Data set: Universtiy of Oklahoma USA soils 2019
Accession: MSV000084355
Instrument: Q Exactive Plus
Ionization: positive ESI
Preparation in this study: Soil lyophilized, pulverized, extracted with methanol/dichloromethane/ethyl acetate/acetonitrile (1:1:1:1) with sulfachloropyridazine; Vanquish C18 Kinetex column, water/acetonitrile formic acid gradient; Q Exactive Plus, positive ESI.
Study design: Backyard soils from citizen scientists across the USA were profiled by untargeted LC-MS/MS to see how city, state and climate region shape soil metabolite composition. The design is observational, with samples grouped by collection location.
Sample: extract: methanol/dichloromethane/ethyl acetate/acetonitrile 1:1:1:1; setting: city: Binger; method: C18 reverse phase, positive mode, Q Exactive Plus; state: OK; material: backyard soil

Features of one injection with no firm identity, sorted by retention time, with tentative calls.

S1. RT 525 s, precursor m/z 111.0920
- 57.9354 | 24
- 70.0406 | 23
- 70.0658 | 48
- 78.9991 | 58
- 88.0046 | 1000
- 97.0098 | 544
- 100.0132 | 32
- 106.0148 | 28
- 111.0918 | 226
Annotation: Ion formula C6H11N2+; adduct and structure open. A better scan would help confirm this. Much of the strong signal is not assigned to this ion.

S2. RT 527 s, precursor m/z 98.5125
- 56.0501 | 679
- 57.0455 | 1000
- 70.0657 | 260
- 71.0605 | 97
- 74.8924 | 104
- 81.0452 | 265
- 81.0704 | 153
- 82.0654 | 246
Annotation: Formula: undetermined. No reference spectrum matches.

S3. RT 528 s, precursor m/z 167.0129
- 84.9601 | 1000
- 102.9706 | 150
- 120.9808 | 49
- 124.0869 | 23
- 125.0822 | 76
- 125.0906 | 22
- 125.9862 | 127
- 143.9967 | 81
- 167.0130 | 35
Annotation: Reads as inorganic or metal-containing ion. (p = 0.80)

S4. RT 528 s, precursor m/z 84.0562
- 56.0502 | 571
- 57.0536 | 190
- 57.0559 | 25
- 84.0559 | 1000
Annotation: C3H6N3+; most likely C3H5N3 as [M+H]+. No structure assigned.

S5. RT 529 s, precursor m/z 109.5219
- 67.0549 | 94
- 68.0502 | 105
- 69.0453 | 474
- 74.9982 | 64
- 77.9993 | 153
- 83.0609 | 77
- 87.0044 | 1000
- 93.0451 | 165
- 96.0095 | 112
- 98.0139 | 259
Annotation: Formula: undetermined. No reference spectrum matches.

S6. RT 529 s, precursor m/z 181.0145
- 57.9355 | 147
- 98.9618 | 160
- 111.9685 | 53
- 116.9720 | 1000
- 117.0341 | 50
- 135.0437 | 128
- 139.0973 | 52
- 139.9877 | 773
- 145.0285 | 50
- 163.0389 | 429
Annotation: Reads as inorganic or metal-containing ion. A better scan would help confirm this. (p = 0.78)

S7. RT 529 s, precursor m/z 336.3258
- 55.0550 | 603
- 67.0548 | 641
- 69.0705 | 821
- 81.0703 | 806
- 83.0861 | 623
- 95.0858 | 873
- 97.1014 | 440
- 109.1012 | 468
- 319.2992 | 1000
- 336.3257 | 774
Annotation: A weak lead: FA 22:2 amide, C22H41NO, [M+H]+. (p = 0.53).
Annotated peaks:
  m/z 55.0550 C4H7+
  m/z 67.0548 C5H7+
  m/z 69.0705 C5H9+
  m/z 81.0703 C6H9+
  m/z 83.0861 C6H11+
  m/z 95.0858 C7H11+
  m/z 97.1014 C7H13+
  m/z 109.1012 C8H13+
  m/z 319.2992 C22H39O+ loss of NH3
  m/z 336.3257 precursor

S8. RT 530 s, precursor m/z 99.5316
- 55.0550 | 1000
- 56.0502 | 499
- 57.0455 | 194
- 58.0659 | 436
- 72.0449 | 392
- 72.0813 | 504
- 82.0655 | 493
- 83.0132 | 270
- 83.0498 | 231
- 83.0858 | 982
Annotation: Formula: undetermined. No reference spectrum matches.
